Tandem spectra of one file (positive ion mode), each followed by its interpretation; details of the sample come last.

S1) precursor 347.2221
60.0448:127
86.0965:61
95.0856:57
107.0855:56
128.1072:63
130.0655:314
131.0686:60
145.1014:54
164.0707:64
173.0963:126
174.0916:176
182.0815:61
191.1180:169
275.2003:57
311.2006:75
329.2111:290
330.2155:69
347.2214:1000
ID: Losses from the precursor: H2O to 329.2111, 2 H2O to 311.2006. Small ions: 145.1014 C11H13+, 130.0655 C9H8N+, 128.1072 C7H14NO+, 107.0855 C8H11+, 95.0856 C7H11+, 86.0965 C5H12N+, 60.0448 C2H6NO+. Commonly read as 130.0655 (indole methylene), 86.0965 (leucine or isoleucine immonium), though other structures fit. Retention time: 3.3 min.

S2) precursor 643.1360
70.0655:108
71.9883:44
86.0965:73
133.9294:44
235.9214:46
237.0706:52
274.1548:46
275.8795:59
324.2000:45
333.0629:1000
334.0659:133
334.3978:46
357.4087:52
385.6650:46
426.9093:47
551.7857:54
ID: [2M+Na]+ of C12H14N4O4S, probably Sulfadimethoxine, COc1cc(NS(=O)(=O)c2ccc(N)cc2)nc(OC)n1. Class: Benzene and substituted derivatives. Another ion of the same compound would help confirm this. Retention time: 3.4 min.

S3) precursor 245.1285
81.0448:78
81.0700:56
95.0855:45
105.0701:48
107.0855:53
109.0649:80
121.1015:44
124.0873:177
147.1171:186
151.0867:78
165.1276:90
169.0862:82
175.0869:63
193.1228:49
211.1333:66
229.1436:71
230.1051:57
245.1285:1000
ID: Best ion formula, uncertain: C14H17N2O2+. Retention time: 3.2 min.
